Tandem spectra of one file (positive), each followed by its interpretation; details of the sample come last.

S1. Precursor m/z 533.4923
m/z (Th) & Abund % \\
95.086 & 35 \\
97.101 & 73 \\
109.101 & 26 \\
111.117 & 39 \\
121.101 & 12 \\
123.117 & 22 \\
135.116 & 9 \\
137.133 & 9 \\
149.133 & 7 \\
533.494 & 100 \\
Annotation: Best ion formula, uncertain: C35H65O3+. It comes off at 4233 s.
Peaks:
  95.086 = C7H11+
  97.101 = C7H13+
  109.101 = C8H13+
  111.117 = C8H15+
  121.101 = C9H13+
  123.117 = C9H15+
  135.116 = C10H15+
  137.133 = C10H17+
  149.133 = C11H17+
  533.494 = precursor

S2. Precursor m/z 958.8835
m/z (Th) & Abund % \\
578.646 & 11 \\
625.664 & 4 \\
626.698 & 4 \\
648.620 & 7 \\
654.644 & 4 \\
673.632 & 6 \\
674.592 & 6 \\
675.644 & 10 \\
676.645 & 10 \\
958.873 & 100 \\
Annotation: Best ion formula, uncertain: C61H116NO6+. This scan alone may not settle the call. It comes off at 4239 s.

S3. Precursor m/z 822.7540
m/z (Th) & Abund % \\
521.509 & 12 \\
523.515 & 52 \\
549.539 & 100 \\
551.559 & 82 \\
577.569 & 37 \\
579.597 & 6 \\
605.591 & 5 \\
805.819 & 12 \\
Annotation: Composition C51H100NO6+; not identified further. This scan alone may not settle the call. It comes off at 4206 s.

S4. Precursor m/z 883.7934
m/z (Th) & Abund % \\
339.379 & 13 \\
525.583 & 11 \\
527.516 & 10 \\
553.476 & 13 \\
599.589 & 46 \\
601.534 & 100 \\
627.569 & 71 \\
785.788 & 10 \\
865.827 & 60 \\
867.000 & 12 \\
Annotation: Best ion formula, uncertain: C57H104NO5+. The selected precursor is its M+1 isotope peak. It comes off at 4219 s.

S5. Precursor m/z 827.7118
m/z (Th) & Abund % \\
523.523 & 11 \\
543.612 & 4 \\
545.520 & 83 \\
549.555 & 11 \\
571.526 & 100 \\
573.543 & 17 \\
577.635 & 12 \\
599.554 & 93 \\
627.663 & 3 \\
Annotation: Best ion formula, uncertain: C51H96NaO6+. Another ion of the same compound would help confirm this. It comes off at 4188 s.

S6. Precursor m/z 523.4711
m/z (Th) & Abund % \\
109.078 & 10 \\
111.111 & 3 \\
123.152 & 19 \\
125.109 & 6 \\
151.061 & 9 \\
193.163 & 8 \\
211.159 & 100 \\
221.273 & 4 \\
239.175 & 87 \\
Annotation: Composition C33H63O4+; not identified further. This scan alone may not settle the call. It comes off at 4192 s.

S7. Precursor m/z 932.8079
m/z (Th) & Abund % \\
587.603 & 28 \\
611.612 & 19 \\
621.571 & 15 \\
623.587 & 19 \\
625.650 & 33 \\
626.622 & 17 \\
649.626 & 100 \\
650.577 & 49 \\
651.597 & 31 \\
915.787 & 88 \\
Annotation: Best ion formula, uncertain: C61H106NO5+. It comes off at 4218 s.
Peaks:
  611.612 = C43H79O+
  625.650 = C41H85O3+
  626.622 = C43H80NO+
  649.626 = C46H81O+
  651.597 = C44H77NO2+•

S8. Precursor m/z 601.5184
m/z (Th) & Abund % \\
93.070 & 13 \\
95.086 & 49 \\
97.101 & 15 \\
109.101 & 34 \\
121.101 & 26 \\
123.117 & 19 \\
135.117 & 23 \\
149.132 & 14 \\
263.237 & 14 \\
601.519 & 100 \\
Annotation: Ion C39H69O4+, likely [M+H-H2O]+ of C39H70O5; structure open. It comes off at 4217 s.
Peaks:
  93.070 = C7H9+
  95.086 = C7H11+
  97.101 = C7H13+
  109.101 = C8H13+
  121.101 = C9H13+
  123.117 = C9H15+
  135.117 = C10H15+
  149.132 = C11H17+
  263.237 = C18H31O+
  601.519 = precursor

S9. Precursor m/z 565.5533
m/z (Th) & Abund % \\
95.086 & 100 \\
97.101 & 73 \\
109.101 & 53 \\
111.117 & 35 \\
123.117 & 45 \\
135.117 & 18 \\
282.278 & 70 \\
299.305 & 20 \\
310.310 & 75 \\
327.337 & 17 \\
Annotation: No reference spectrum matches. No formula scored well. Fragments with one fitting formula: 135.117 C10H15+, 123.117 C9H15+, 111.117 C8H15+, 109.101 C8H13+, 97.101 C7H13+, 95.086 C7H11+. It comes off at 4181 s.

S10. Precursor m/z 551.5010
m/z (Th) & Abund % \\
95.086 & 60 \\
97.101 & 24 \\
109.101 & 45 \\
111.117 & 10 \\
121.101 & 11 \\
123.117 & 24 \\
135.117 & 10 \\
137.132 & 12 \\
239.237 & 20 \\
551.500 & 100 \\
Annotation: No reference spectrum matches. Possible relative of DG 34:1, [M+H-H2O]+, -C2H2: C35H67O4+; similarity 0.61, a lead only. Tentative formulas, best first: C35H67O4+ (75% of fragment height). Fragments with one fitting formula: 137.132 C10H17+, 135.117 C10H15+, 123.117 C9H15+, 121.101 C9H13+, 111.117 C8H15+, 109.101 C8H13+, 97.101 C7H13+, 95.086 C7H11+. It comes off at 4195 s.

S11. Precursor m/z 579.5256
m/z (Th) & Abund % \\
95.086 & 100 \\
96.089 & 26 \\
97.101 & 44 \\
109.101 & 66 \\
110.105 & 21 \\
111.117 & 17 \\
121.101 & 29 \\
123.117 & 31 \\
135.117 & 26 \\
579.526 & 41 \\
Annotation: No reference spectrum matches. Tentative formulas, best first: C39H67N2O+ (71% of fragment height). Fragments with one fitting formula: 135.117 C10H15+, 123.117 C9H15+, 121.101 C9H13+, 111.117 C8H15+, 109.101 C8H13+, 97.101 C7H13+, 95.086 C7H11+. It comes off at 4238 s.

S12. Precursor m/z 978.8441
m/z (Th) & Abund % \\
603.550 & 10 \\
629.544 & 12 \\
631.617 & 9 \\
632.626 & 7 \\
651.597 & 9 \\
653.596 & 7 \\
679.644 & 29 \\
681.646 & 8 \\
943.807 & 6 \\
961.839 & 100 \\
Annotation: Best ion formula, uncertain: C63H112NO6+. It comes off at 4233 s.

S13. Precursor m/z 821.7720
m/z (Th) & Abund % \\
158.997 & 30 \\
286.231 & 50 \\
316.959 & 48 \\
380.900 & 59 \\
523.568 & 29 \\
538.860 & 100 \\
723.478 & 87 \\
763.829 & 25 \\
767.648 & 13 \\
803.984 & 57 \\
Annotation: Best ion formula, uncertain: C51H101N2O5+. Another ion of the same compound would help confirm this. Much of the strong signal is not assigned to this ion. It comes off at 4224 s.

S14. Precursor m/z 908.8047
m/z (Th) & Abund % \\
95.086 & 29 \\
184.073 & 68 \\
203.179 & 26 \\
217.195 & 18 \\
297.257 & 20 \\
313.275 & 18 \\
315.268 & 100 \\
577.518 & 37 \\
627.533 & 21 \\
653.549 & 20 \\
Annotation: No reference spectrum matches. No formula scored well. Fragments with one fitting formula: 95.086 C7H11+. It comes off at 4230 s.

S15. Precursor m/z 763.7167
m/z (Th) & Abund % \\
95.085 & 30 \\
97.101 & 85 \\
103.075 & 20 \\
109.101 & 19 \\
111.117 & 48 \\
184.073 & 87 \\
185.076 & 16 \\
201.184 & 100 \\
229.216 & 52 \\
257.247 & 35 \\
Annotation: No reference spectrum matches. No formula scored well. Fragments with one fitting formula: 111.117 C8H15+, 109.101 C8H13+, 97.101 C7H13+, 95.085 C7H11+. It comes off at 4225 s.

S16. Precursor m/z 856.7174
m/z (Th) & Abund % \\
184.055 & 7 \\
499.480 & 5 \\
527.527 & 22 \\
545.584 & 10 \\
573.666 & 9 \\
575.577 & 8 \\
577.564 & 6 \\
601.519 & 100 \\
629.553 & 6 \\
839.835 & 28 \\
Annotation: Best ion formula, uncertain: C50H99NO7P+. This scan alone may not settle the call. It comes off at 4216 s.
Peaks:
  575.577 = C39H75O2+

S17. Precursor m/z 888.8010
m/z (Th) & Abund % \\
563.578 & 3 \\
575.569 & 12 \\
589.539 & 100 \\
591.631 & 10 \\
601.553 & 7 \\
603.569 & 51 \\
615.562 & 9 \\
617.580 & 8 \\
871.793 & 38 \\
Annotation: Best ion formula, uncertain: C56H106NO6+. It comes off at 4224 s.
Peaks:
  589.539 = C35H73O6+
  601.553 = C40H73O3+
  603.569 = C40H75O3+

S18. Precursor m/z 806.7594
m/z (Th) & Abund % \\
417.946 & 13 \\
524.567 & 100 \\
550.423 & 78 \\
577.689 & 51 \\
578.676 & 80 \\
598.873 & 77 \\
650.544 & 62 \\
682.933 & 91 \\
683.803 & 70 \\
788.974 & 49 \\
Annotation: Best ion formula, uncertain: C51H100NO5+. Much of the strong signal is not assigned to this ion. It comes off at 4222 s.

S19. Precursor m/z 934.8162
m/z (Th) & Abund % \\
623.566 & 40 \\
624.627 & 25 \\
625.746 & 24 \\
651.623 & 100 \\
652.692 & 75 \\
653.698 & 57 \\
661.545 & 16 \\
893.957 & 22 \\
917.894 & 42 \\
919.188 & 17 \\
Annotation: Best ion formula, uncertain: C61H108NO5+. This scan alone may not settle the call. It comes off at 4246 s.

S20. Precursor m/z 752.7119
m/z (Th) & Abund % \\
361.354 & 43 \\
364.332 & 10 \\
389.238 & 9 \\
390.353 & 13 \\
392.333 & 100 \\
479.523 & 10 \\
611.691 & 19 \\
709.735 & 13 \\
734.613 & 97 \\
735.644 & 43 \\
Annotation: Best ion formula, uncertain: C47H94NO5+. It comes off at 4187 s.

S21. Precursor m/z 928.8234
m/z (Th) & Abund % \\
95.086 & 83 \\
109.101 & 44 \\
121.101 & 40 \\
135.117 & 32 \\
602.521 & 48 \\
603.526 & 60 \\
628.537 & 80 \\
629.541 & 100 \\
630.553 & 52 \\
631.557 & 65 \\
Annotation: Best ion formula, uncertain: C59H108NO6+. The selected precursor is its M+2 isotope peak. It comes off at 4209 s.

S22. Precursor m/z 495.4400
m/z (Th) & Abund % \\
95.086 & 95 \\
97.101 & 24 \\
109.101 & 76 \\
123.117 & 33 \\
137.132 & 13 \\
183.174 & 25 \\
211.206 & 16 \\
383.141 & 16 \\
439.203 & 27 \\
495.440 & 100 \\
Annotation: Best ion formula, uncertain: C31H59O4+. It comes off at 4225 s.
Peaks:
  95.086 = C7H11+
  97.101 = C7H13+
  109.101 = C8H13+
  123.117 = C9H15+
  137.132 = C10H17+
  183.174 = C12H23O+
  211.206 = C14H27O+
  495.440 = precursor

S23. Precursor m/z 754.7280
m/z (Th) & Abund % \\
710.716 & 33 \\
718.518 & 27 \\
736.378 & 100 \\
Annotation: Best ion formula, uncertain: C47H96NO5+. This scan alone may not settle the call. It comes off at 4232 s.

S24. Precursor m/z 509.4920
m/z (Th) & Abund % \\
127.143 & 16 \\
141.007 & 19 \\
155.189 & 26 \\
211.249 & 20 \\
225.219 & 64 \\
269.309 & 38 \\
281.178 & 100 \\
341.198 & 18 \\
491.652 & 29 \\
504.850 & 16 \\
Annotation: Best ion formula, uncertain: C33H65O3+. This scan alone may not settle the call. It comes off at 4220 s.

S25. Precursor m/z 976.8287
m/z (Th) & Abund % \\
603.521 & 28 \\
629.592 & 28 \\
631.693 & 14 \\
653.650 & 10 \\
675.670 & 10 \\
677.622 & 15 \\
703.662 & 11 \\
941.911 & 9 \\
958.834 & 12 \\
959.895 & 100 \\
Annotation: Composition C63H110NO6+; not identified further. This scan alone may not settle the call. It comes off at 4213 s.

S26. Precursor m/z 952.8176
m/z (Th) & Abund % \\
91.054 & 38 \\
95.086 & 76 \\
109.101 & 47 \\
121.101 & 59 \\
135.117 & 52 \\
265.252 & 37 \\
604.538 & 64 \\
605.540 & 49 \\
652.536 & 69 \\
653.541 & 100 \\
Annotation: Best ion formula, uncertain: C61H108NO6+. The selected precursor is its M+2 isotope peak. It comes off at 4194 s.

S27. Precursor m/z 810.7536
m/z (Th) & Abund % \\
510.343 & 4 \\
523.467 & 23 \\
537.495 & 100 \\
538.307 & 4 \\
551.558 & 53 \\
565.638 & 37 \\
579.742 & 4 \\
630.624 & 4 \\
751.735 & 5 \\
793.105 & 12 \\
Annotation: Composition C50H100NO6+; not identified further. It comes off at 4204 s.

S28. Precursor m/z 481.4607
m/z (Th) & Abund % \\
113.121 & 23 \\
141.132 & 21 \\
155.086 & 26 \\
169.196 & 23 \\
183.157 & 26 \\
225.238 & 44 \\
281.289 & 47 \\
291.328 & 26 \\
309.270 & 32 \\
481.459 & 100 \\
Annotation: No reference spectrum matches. No formula scored well. Fragments with one fitting formula: 169.196 C12H25+, 155.086 C12H11+. It comes off at 4230 s.

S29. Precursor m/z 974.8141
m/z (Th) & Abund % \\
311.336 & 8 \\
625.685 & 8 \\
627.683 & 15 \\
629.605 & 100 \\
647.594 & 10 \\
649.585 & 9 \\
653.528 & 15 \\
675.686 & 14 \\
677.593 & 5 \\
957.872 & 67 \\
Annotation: Best ion formula, uncertain: C63H108NO6+. It comes off at 4184 s.
Peaks:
  627.683 = C45H87+
  647.594 = C42H79O4+

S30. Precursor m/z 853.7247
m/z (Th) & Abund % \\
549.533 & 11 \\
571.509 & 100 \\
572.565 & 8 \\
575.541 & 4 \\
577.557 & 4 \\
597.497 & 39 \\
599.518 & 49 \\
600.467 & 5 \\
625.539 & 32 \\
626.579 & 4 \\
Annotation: Best ion formula, uncertain: C53H98NaO6+. It comes off at 4193 s.
Peaks:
  577.557 = C38H73O3+

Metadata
Species: Homo sapiens
Mass spectrometer: LTQ Orbitrap Velos
Study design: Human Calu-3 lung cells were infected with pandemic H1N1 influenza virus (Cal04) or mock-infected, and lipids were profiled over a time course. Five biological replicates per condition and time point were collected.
Treatment: pandemic H1N1 influenza virus (Cal04)
Extract: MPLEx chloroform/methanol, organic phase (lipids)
Time: 12 h
Material: cultured lung cells, lipid extract
Strain: Calu-3
Method: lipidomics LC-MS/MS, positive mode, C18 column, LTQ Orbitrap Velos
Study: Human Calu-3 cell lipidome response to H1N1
Tags: omics, lipidomics, H7N9
MassIVE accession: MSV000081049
